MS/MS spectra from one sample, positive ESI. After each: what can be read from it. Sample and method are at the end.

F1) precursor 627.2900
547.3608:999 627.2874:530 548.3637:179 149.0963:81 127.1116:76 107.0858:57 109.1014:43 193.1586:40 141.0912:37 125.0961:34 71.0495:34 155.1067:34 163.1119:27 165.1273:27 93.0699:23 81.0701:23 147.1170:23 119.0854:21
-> Small ions: 149.0963 C10H13O+, 107.0858 C8H11+. No confident formula. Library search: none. Elutes at 5.0 min.

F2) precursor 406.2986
126.0220:999[C2H8NO3S+] 71.0858:840[C5H11+] 57.0704:828[C4H9+] 85.1013:630[C6H13+] 81.0700:280[C6H9+] 95.0856:207[C7H11+] 97.1011:192[C7H13+] 109.1013:170[C8H13+] 123.1170:140[C9H15+] 406.2954:129[C21H44NO4S+ (precursor)] 69.0701:108[C5H9+] 111.1169:102[C8H15+] 83.0859:97[C6H11+] 99.1167:91[C7H15+] 137.1326:87[C10H17+] 263.2731:59[C19H35+] 125.1329:54[C9H17+] 55.0548:31 86.1049:29 113.1323:26 108.0116:25 151.1486:24
-> Ion C21H44NO4S+, likely [M+H]+ of C21H43NO4S; structure open. Estimated probability 0.89. Elutes at 5.0 min.

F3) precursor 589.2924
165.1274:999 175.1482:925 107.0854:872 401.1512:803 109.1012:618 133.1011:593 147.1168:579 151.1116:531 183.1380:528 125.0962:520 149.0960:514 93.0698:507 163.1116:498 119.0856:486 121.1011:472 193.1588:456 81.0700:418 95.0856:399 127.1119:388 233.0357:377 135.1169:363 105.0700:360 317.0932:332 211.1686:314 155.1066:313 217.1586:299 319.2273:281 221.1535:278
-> Formula candidates: C32H46O8P+ (score 0.51, explains 100%). If C32H46O8P+: main product ions: 401.1512 C22H26O5P+, 319.2273 C20H31O3+, 317.0932 C17H18O4P+, 233.0357 C12H10O3P+, 221.1535 C14H21O2+, 217.1586 C15H21O+, 211.1686 C13H23O2+, 193.1588 C13H21O+, 183.1380 C11H19O2+, 175.1482 C13H19+, 165.1274 C11H17O+, 163.1116 C11H15O+, 155.1066 C9H15O2+, 151.1116 C10H15O+, 149.0960 C10H13O+, 147.1168 C11H15+, 135.1169 C10H15+, 133.1011 C10H13+, 127.1119 C8H15O+, 125.0962 C8H13O+, 121.1011 C9H13+, 119.0856 C9H11+, 109.1012 C8H13+, 107.0854 C8H11+, 105.0700 C8H9+, 95.0856 C7H11+, 93.0698 C7H9+, 81.0700 C6H9+. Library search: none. Elutes at 5.1 min.

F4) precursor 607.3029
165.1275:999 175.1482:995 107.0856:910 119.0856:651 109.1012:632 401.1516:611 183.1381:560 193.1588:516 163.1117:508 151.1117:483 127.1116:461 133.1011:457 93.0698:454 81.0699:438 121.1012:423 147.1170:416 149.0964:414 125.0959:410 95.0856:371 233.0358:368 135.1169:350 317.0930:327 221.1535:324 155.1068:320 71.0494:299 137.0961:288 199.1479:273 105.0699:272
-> Small ions: 165.1275 C11H17O+, 155.1068 C9H15O2+, 149.0964 C10H13O+, 147.1170 C11H15+, 137.0961 C9H13O+, 135.1169 C10H15+, 133.1011 C10H13+, 121.1012 C9H13+, 119.0856 C9H11+, 109.1012 C8H13+, 107.0856 C8H11+, 105.0699 C8H9+, 95.0856 C7H11+, 93.0698 C7H9+, 81.0699 C6H9+, 71.0494 C4H7O+. Formula candidates: C39H43O6+ (score 0.21, explains 96%). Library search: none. Elutes at 5.1 min.

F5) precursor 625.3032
625.3044:999[C36H41N4O6+ (precursor)] 552.2748:364[C35H38NO5+] 565.2820:310[C34H37N4O4+] 373.2112:244[C21H29N2O4+] 479.2400:134[C27H33N3O5+•] 374.2106:76[C25H28NO2+] 380.9540:73 204.7793:72 433.8697:71 618.8845:69 81.0697:68[C6H9+] 63.0172:55
-> Ion C36H41N4O6+, likely [M+H]+ of C36H40N4O6; structure open. Likely class: Tetrapyrroles and derivatives. This scan alone may not settle the call. Estimated probability 0.82. Elutes at 5.3 min.
Candidates for C36H40N4O6 [M+H]+, with the chance of each: COC(=O)CCC1=C(C)c2cc3[nH]c(cc3C)cc3[nH]c(cc4nc(cc1n2)C(CCC(=O)OC)=C4C)c(CCC(=O)OC)c3C 8%; COC(=O)CCC1=C(C)c2cc3[nH]c(cc4[nH]c(cc5nc(cc1n2)C(CCC(=O)OC)=C5C)c(=C(C)O)c4C)c(=C(C)O)c3C 3%; something else 89%

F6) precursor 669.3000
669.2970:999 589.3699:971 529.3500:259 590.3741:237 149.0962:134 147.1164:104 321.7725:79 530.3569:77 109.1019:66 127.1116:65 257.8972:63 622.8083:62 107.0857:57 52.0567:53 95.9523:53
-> Small ions: 149.0962 C10H13O+, 147.1164 C11H15+, 109.1019 C8H13+, 107.0857 C8H11+. No confident formula. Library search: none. Elutes at 5.5 min.

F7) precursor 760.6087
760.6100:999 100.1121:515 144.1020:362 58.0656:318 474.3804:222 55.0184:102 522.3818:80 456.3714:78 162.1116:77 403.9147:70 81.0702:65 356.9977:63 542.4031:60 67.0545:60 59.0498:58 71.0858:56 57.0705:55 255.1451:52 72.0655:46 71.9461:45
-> Small ions: 144.1020 C7H14NO2+, 100.1121 C6H14N+, 81.0702 C6H9+, 71.0858 C5H11+, 67.0545 C5H7+, 59.0498 C3H7O+, 58.0656 C3H8N+, 57.0705 C4H9+, 55.0184 C3H3O+. No confident formula. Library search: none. Elutes at 7.0 min.

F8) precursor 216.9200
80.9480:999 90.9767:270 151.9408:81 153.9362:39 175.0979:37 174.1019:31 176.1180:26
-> Reads as inorganic or metal-containing ion. This scan alone may not settle the call. Estimated probability 0.78. Elutes at 7.1 min.

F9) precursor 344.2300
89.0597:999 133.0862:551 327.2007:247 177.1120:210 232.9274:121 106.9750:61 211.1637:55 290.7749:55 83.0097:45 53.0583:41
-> Small ions: 133.0862 C6H13O3+, 89.0597 C4H9O2+. No confident formula. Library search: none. Elutes at 9.1 min.

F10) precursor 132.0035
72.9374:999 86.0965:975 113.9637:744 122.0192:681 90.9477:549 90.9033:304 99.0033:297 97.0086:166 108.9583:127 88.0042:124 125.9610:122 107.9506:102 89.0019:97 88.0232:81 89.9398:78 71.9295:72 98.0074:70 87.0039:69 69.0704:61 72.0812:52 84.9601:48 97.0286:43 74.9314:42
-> No confident formula. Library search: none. Elutes at 9.4 min.

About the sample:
Source given for the study: environmental samples
Mass spectrometer: Q Exactive
Preparation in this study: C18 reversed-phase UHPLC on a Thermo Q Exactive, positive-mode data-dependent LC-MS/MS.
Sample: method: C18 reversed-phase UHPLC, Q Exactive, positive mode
Project: EMP 500 Metabolomics
Accession: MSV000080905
